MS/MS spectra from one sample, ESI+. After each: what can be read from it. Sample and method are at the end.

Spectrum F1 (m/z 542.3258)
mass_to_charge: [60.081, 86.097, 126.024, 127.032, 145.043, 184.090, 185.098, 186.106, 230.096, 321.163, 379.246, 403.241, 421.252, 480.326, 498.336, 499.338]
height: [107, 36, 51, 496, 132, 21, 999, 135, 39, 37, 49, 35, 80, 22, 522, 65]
Losses from the precursor: CO2 to 498.336. By mass alone: 60.081 C3H10N+. RT = 3.6 min

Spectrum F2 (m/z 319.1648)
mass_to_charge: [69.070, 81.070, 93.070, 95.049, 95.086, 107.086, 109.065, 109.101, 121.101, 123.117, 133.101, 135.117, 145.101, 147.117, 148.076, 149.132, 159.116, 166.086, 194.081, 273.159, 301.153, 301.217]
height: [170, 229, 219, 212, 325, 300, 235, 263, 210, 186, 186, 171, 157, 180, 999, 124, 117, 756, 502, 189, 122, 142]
Composition C17H23N2O4+; not identified further. A better scan would help confirm this. (p = 0.97). RT = 3.6 min.
Fragment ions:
- 69.070 C5H9+
- 81.070 C6H9+
- 93.070 C7H9+
- 95.049 C6H7O+
- 95.086 C7H11+
- 107.086 C8H11+
- 109.065 C7H9O+
- 109.101 C8H13+
- 121.101 C9H13+
- 123.117 C9H15+
- 133.101 C10H13+
- 135.117 C10H15+
- 145.101 C11H13+
- 147.117 C11H15+
- 148.076 C9H10NO+
- 149.132 C11H17+
- 159.116 C12H15+
- 166.086 C9H12NO2+
- 194.081 C10H12NO3+
- 273.159 C16H21N2O2+

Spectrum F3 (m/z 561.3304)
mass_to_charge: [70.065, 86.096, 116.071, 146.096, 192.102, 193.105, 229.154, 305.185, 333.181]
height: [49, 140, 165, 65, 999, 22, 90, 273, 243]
Tentative composition C29H45N4O7+. (p = 0.62). RT = 3.7 min.
Fragment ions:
- 70.065 C4H8N+
- 86.096 C5H12N+
- 116.071 C5H10NO2+
- 146.096 C10H12N+
- 192.102 C11H14NO2+
- 229.154 C11H21N2O3+
- 305.185 C17H25N2O3+
- 333.181 C18H25N2O4+

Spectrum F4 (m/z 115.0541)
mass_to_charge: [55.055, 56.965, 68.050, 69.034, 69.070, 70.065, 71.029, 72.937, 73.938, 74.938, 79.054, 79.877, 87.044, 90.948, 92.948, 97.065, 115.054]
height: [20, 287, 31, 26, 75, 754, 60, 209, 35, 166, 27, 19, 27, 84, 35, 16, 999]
Unknown. RT = 3.7 min

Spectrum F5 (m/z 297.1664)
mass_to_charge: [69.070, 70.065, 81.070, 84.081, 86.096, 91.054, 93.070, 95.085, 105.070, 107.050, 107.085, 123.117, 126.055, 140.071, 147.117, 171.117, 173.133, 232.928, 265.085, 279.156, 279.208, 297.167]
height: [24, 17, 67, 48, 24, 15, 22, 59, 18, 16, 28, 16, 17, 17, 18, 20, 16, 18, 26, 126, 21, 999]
Losses from the precursor: H2O to 279.156. By mass alone: 171.117 C13H15+, 147.117 C11H15+, 123.117 C9H15+, 107.085 C8H11+, 105.070 C8H9+, 95.085 C7H11+, 93.070 C7H9+, 91.054 C7H7+, 86.096 C5H12N+, 84.081 C5H10N+, 81.070 C6H9+, 70.065 C4H8N+, 69.070 C5H9+. Often a marker: 86.096 (leucine or isoleucine immonium), 84.081 (lysine or pipecolate immonium); isomers are possible. RT = 3.7 min

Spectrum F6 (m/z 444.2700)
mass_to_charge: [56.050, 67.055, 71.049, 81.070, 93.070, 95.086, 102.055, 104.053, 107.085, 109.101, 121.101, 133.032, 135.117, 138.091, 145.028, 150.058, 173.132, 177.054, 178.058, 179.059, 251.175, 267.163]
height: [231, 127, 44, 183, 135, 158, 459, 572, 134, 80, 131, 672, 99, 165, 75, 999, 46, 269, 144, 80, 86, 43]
By mass alone: 138.091 C8H12NO+, 135.117 C10H15+, 121.101 C9H13+, 109.101 C8H13+, 107.085 C8H11+, 102.055 C4H8NO2+, 95.086 C7H11+, 93.070 C7H9+, 81.070 C6H9+, 67.055 C5H7+, 56.050 C3H6N+. RT = 3.8 min

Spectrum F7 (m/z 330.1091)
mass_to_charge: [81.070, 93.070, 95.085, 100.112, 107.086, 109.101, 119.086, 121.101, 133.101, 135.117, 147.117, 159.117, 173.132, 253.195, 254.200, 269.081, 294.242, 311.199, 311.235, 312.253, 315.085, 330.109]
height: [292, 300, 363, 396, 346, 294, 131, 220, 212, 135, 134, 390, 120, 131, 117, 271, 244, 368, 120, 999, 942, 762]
By mass alone: 173.132 C13H17+, 159.117 C12H15+, 147.117 C11H15+, 135.117 C10H15+, 133.101 C10H13+, 121.101 C9H13+, 119.086 C9H11+, 109.101 C8H13+, 107.086 C8H11+, 100.112 C6H14N+, 95.085 C7H11+, 93.070 C7H9+, 81.070 C6H9+. RT = 3.9 min

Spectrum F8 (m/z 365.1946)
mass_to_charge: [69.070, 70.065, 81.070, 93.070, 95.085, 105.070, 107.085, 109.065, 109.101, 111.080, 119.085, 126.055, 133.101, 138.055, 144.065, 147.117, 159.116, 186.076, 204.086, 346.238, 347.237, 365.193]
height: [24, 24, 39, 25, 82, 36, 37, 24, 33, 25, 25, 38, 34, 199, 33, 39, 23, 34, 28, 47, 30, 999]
By mass alone: 159.116 C12H15+, 147.117 C11H15+, 144.065 C6H10NO3+, 138.055 C7H8NO2+, 133.101 C10H13+, 126.055 C6H8NO2+, 119.085 C9H11+, 111.080 C7H11O+, 109.101 C8H13+, 109.065 C7H9O+, 107.085 C8H11+, 105.070 C8H9+, 95.085 C7H11+, 93.070 C7H9+, 81.070 C6H9+, 70.065 C4H8N+, 69.070 C5H9+. RT = 3.9 min

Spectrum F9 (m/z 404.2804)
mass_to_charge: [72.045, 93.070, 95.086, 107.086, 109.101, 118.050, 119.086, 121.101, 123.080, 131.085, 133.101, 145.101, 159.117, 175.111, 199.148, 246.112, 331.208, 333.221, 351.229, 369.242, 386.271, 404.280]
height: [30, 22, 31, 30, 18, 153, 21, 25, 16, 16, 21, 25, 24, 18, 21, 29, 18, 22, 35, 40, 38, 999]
Composition C24H38NO4+; not identified further. Class: Steroids and steroid derivatives. A better scan would help confirm this. (p = 0.92). RT = 3.9 min.
Candidates, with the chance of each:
- 3,12-Dioxo-5beta-chol-14-en-24-oic Acid, CC(CCC(=O)O)C1CC=C2C3CCC4CC(=O)CCC4(C)C3CC(=O)C21C as [M+NH4]+, p=0.09
- CC(CCC(N)=O)C1CCC2C3C(=O)CC4CC(O)CCC4(C)C3CC(=O)C12C as [M+H]+ (in silico), p=0.06
- none of these, p=0.85
Fragment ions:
- 72.045 C3H6NO+
- 93.070 C7H9+
- 95.086 C7H11+
- 107.086 C8H11+
- 109.101 C8H13+
- 118.050 C4H8NO3+
- 119.086 C9H11+
- 121.101 C9H13+
- 123.080 C8H11O+
- 131.085 C10H11+
- 133.101 C10H13+
- 145.101 C11H13+
- 159.117 C12H15+
- 175.111 C12H15O+
- 199.148 C15H19+
- 246.112 C14H16NO3+
- 333.221 C24H29O+
- 369.242 C24H33O3+
- 404.280 C24H38NO4+ precursor

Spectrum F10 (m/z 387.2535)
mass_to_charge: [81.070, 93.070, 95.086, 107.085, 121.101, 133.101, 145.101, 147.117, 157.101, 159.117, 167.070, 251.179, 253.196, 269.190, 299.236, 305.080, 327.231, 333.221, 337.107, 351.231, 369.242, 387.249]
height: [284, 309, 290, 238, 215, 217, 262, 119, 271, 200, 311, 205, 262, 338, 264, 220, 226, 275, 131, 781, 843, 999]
Losses from the precursor: H2O to 369.242, 3 H2O to 333.221. By mass alone: 159.117 C12H15+, 157.101 C12H13+, 147.117 C11H15+, 145.101 C11H13+, 133.101 C10H13+, 121.101 C9H13+, 107.085 C8H11+, 95.086 C7H11+, 93.070 C7H9+, 81.070 C6H9+. RT = 3.9 min

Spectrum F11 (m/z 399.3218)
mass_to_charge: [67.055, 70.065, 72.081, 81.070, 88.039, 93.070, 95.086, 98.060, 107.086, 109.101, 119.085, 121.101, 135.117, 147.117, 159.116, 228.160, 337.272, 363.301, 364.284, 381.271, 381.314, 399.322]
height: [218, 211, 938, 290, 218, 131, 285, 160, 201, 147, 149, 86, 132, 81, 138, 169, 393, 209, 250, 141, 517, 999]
Tentative composition C22H43N2O4+. This ion alone may not settle the call. (p = 0.61). RT = 3.9 min.
Fragment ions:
- 67.055 C5H7+
- 70.065 C4H8N+
- 72.081 C4H10N+
- 81.070 C6H9+
- 88.039 C3H6NO2+
- 93.070 C7H9+
- 95.086 C7H11+
- 98.060 C5H8NO+
- 107.086 C8H11+
- 109.101 C8H13+
- 119.085 C9H11+
- 121.101 C9H13+
- 135.117 C10H15+
- 147.117 C11H15+
- 159.116 C12H15+
- 228.160 C12H22NO3+
- 363.301 C22H39N2O2+
- 364.284 C22H38NO3+
- 399.322 C22H43N2O4+ precursor

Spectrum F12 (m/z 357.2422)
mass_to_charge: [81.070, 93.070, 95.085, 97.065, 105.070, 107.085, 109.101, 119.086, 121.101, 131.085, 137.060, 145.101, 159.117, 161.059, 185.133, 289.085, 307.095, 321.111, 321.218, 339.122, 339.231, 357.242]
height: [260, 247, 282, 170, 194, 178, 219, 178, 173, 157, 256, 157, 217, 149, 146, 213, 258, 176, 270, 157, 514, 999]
Losses from the precursor: H2O to 339.231. By mass alone: 159.117 C12H15+, 145.101 C11H13+, 131.085 C10H11+, 121.101 C9H13+, 119.086 C9H11+, 109.101 C8H13+, 107.085 C8H11+, 105.070 C8H9+, 97.065 C6H9O+, 95.085 C7H11+, 93.070 C7H9+, 81.070 C6H9+. RT = 4.0 min

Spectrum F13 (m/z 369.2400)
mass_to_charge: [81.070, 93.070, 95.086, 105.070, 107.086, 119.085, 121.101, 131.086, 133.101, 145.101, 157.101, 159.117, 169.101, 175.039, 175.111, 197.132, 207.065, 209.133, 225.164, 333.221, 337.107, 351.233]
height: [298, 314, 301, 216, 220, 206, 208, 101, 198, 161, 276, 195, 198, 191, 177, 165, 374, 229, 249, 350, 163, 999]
Tentative composition C22H34NaO3+. A better scan would help confirm this. (p = 0.76). RT = 4.1 min.
Fragment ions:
- 81.070 C6H9+
- 93.070 C7H9+
- 95.086 C7H11+
- 105.070 C8H9+
- 107.086 C8H11+
- 119.085 C9H11+
- 121.101 C9H13+
- 131.086 C10H11+
- 133.101 C10H13+
- 145.101 C11H13+
- 157.101 C12H13+
- 159.117 C12H15+
- 169.101 C13H13+
- 175.111 C12H15O+
- 197.132 C15H17+
- 225.164 C17H21+

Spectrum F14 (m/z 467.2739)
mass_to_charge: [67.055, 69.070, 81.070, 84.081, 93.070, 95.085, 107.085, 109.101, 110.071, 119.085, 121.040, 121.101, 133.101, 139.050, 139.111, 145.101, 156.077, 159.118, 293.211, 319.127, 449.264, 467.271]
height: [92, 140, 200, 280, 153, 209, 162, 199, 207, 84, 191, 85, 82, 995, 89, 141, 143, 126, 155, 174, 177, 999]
Losses from the precursor: H2O to 449.264. By mass alone: 156.077 C6H10N3O2+, 145.101 C11H13+, 139.111 C9H15O+, 139.050 C6H7N2O2+, 133.101 C10H13+, 121.101 C9H13+, 119.085 C9H11+, 110.071 C5H8N3+, 109.101 C8H13+, 107.085 C8H11+, 95.085 C7H11+, 93.070 C7H9+, 84.081 C5H10N+, 81.070 C6H9+, 69.070 C5H9+, 67.055 C5H7+. Often a marker: 110.071 (histidine immonium), 84.081 (lysine or pipecolate immonium); isomers are possible. RT = 4.1 min

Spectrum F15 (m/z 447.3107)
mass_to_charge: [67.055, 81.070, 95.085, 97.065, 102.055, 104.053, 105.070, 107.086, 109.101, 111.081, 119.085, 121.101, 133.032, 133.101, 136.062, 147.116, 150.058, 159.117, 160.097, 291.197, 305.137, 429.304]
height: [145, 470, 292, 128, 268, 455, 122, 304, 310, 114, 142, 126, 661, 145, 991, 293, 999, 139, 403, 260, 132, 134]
Tentative composition C27H43O5+. This spectrum alone may not be enough to confirm it. RT = 4.1 min

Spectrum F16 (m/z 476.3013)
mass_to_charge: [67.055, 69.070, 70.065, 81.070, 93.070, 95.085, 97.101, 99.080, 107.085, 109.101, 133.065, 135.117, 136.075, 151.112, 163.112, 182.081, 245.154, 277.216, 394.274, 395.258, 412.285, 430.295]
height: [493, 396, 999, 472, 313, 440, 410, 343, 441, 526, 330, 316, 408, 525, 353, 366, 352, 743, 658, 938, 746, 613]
Candidate ion formulas, none certain: C27H42NO6+ 0.84. If C27H42NO6+: peaks explained: 430.295 C26H40NO4+, 412.285 C26H38NO3+, 395.258 C26H35O3+, 394.274 C26H36NO2+, 277.216 C18H29O2+, 245.154 C16H21O2+, 182.081 C9H12NO3+, 163.112 C11H15O+, 151.112 C10H15O+, 136.075 C8H10NO+, 135.117 C10H15+, 133.065 C9H9O+, 109.101 C8H13+, 107.085 C8H11+, 99.080 C6H11O+, 97.101 C7H13+, 95.085 C7H11+, 93.070 C7H9+, 81.070 C6H9+, 70.065 C4H8N+, 69.070 C5H9+, 67.055 C5H7+. Losses from the precursor: CH2O2 + H2O to 412.285. RT = 4.2 min

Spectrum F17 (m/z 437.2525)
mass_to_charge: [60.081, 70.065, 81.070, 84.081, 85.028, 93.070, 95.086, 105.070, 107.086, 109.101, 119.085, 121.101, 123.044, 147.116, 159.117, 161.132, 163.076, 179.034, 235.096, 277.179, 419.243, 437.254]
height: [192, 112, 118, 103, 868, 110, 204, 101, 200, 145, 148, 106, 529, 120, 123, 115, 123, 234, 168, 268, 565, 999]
Losses from the precursor: H2O to 419.243. By mass alone: 161.132 C12H17+, 159.117 C12H15+, 147.116 C11H15+, 123.044 C7H7O2+, 121.101 C9H13+, 119.085 C9H11+, 109.101 C8H13+, 107.086 C8H11+, 105.070 C8H9+, 95.086 C7H11+, 93.070 C7H9+, 85.028 C4H5O2+, 84.081 C5H10N+, 81.070 C6H9+, 70.065 C4H8N+, 60.081 C3H10N+. Often a marker: 85.028 (the acylcarnitine marker); isomers are possible. RT = 4.2 min

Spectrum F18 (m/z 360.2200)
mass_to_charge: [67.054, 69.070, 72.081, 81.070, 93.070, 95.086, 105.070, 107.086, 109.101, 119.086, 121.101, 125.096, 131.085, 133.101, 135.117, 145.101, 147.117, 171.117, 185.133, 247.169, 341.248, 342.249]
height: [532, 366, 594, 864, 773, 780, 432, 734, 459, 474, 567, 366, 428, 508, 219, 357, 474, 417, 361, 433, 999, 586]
By mass alone: 171.117 C13H15+, 147.117 C11H15+, 145.101 C11H13+, 135.117 C10H15+, 133.101 C10H13+, 131.085 C10H11+, 125.096 C8H13O+, 121.101 C9H13+, 119.086 C9H11+, 109.101 C8H13+, 107.086 C8H11+, 105.070 C8H9+, 95.086 C7H11+, 93.070 C7H9+, 81.070 C6H9+, 72.081 C4H10N+, 69.070 C5H9+, 67.054 C5H7+. RT = 4.3 min

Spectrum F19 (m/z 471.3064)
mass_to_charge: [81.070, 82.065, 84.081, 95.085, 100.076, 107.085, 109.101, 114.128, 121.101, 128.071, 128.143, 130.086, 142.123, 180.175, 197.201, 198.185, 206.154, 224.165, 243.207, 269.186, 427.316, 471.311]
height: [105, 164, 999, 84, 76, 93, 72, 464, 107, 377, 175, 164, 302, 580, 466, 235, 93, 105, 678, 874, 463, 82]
Candidate ion formulas, none certain: C24H43N2O7+ 0.49. Losses from the precursor: CO2 to 427.316. By mass alone: 142.123 C8H16NO+, 130.086 C6H12NO2+, 128.143 C8H18N+, 128.071 C6H10NO2+, 121.101 C9H13+, 114.128 C7H16N+, 109.101 C8H13+, 107.085 C8H11+, 100.076 C5H10NO+, 95.085 C7H11+, 84.081 C5H10N+, 82.065 C5H8N+, 81.070 C6H9+. Often a marker: 84.081 (lysine or pipecolate immonium); isomers are possible. RT = 4.3 min

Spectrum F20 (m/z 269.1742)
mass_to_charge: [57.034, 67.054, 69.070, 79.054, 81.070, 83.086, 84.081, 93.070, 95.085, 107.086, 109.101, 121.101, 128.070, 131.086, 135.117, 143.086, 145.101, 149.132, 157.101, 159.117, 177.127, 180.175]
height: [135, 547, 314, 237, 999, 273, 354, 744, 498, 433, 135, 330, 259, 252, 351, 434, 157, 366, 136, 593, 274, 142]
By mass alone: 149.132 C11H17+, 135.117 C10H15+, 121.101 C9H13+, 109.101 C8H13+, 107.086 C8H11+, 95.085 C7H11+, 93.070 C7H9+, 84.081 C5H10N+, 83.086 C6H11+, 81.070 C6H9+, 79.054 C6H7+, 69.070 C5H9+, 67.054 C5H7+, 57.034 C3H5O+. Often a marker: 84.081 (lysine or pipecolate immonium); isomers are possible. RT = 4.3 min

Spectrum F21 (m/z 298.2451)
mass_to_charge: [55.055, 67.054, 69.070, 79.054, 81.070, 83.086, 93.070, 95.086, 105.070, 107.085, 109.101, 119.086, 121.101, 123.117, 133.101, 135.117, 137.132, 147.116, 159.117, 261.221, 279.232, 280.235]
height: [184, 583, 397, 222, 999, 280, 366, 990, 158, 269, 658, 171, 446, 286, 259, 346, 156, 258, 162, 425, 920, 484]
Tentative composition C18H33O3+. What was isolated is the M+1 isotope of that ion. (p = 0.59). RT = 4.4 min

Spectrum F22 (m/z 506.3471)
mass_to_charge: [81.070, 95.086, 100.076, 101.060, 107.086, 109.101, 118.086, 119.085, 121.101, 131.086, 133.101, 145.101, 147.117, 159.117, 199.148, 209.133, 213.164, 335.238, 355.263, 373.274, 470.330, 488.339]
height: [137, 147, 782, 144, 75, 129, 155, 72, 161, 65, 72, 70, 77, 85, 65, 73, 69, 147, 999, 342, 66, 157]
Tentative composition C29H48NO6+. Class: Steroids and steroid derivatives. (p = 0.90). RT = 4.4 min.
Fragment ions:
- 81.070 C6H9+
- 95.086 C7H11+
- 100.076 C5H10NO+
- 101.060 C5H9O2+
- 107.086 C8H11+
- 109.101 C8H13+
- 118.086 C5H12NO2+
- 119.085 C9H11+
- 121.101 C9H13+
- 131.086 C10H11+
- 133.101 C10H13+
- 145.101 C11H13+
- 147.117 C11H15+
- 159.117 C12H15+
- 199.148 C15H19+
- 209.133 C16H17+
- 213.164 C16H21+
- 355.263 C24H35O2+
- 373.274 C24H37O3+

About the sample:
Source: Homo sapiens
MS platform: Q Exactive
Preparation in this study: Fecal samples resuspended in 5 or 50 percent ACN or MeOH; Q Exactive LC-MS/MS.
Sample metadata: extract: 5% methanol; material: feces
Title: Fecal characterization test dataset
Keywords: feces
Accession: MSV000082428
